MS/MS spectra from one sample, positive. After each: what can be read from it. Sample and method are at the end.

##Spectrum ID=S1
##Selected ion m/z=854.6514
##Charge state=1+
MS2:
85.1017 Th / 41 <C6H13+>
127.1482 Th / 12 <C9H19+>
149.0233 Th / 100 <C8H5O3+>
167.0333 Th / 4 <C8H7O4+>
275.1639 Th / 6 <C17H23O3+>
293.1749 Th / 7 <C17H25O4+>
419.3154 Th / 6 <C26H43O4+>
Assignment: Likely formula C26H42O4 ([2M+NH4]+, ion C52H88NO8+). Class: Benzene and substituted derivatives. This ion alone may not settle the call. Retention time: 6.6 min.

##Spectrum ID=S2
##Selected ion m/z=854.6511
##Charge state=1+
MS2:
77.0532 Th / 3
85.1017 Th / 50 <C6H13+>
127.1482 Th / 10 <C9H19+>
149.0233 Th / 100 <C8H5O3+>
167.0338 Th / 4 <C8H7O4+>
275.1634 Th / 7 <C17H23O3+>
293.1744 Th / 6 <C17H25O4+>
308.2077 Th / 3
308.2373 Th / 4
419.3156 Th / 5 <C26H43O4+>
Assignment: Likely formula C26H42O4 ([2M+NH4]+, ion C52H88NO8+). Class: Benzene and substituted derivatives. This ion alone may not settle the call. Retention time: 6.6 min.

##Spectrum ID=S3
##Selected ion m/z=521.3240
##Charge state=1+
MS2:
89.0601 Th / 9
102.1281 Th / 15 <C6H16N+>
105.0339 Th / 100 <C7H5O+>
105.0701 Th / 19 <C8H9+>
123.1164 Th / 7 <C9H15+>
169.1223 Th / 29 <C10H17O2+>
183.1382 Th / 7 <C11H19O2+>
188.0706 Th / 75 <C11H10NO2+>
206.0810 Th / 34 <C11H12NO3+>
271.1905 Th / 7 <C15H27O4+>
Assignment: [M+NH4]+ of C28H41NO7; a weak lead is CCCCCCC1C(=O)OC(C)C(NC(=O)c2ccccc2)C(=O)OCC(C)C1OC(=O)C(C)CC or something close to it. Class: Carboxylic acids and derivatives. Retention time: 6.7 min.

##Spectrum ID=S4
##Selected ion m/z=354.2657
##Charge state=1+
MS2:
156.1383 Th / 87 <C9H18NO+>
182.1176 Th / 97 <C10H16NO2+>
183.1017 Th / 26 <C10H15O3+>
200.1281 Th / 100 <C10H18NO3+>
224.1281 Th / 40 <C12H18NO3+>
241.2271 Th / 47
242.1385 Th / 46 <C12H20NO4+>
269.2219 Th / 38
312.2529 Th / 85 <C18H34NO3+ (C2H2O lost)>
354.2624 Th / 46 <C20H36NO4+ precursor>
Assignment: Tentative composition C20H36NO4+. Retention time: 6.7 min.

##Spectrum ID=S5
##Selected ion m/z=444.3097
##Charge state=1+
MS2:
83.0860 Th / 18 <C6H11+>
98.9845 Th / 10 <H4O4P+>
101.0965 Th / 35 <C6H13O+>
143.0103 Th / 8 <C2H8O5P+>
199.0730 Th / 99 <C6H16O5P+>
237.1314 Th / 8
255.1407 Th / 11
299.1617 Th / 100 <C12H28O6P+>
376.2452 Th / 8
399.2505 Th / 47 <C18H40O7P+ (C2H7N lost)>
Assignment: Likely formula C20H43O7P ([M+NH4]+, ion C20H47NO7P+). Retention time: 6.7 min.
Structure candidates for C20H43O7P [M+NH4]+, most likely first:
CCCCCCOCCOP(=O)(OCCOCCCC)OCCOCCCC (in silico) (10%)
none of these (90%)

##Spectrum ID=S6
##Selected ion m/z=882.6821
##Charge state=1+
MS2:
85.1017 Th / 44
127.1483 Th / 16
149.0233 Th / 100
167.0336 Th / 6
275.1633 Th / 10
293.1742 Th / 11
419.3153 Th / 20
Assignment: Fragments with one fitting formula: 127.1483 C9H19+, 85.1017 C6H13+. Retention time: 6.7 min.

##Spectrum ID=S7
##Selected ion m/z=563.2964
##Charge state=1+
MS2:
123.1167 Th / 14 <C9H15+>
136.0393 Th / 64 <C7H6NO2+>
154.0496 Th / 11 <C7H8NO3+>
164.0341 Th / 100 <C8H6NO3+>
169.1222 Th / 44 <C10H17O2+>
182.0446 Th / 17 <C8H8NO4+>
183.1377 Th / 19 <C11H19O2+>
219.0759 Th / 47 <C11H11N2O3+>
247.0709 Th / 35 <C12H11N2O4+>
265.0807 Th / 13 <C12H13N2O5+>
Assignment: [M+H]+ of C29H42N2O9; a weak lead is CCC(C)CCCC1C(=O)OC(C)C(NC(=O)c2cccc(NC=O)c2O)C(=O)OC(C)C1OC(=O)CC(C)C or something close to it. Class: Benzene and substituted derivatives. Retention time: 6.7 min.

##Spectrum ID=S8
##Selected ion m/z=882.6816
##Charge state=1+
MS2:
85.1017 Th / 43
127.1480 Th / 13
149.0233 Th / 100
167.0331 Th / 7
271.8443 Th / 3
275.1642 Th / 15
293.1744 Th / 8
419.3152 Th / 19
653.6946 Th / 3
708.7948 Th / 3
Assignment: Fragments with one fitting formula: 127.1480 C9H19+, 85.1017 C6H13+. Retention time: 6.8 min.

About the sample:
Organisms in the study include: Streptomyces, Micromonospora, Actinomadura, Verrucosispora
Mass spectrometer: Q Exactive
This injection: extract: ethyl acetate; method: Q Exactive, C18, positive mode; strain: PTE-045; time: 7 days; material: bacterial culture crude extract; medium: medium A1
Dataset: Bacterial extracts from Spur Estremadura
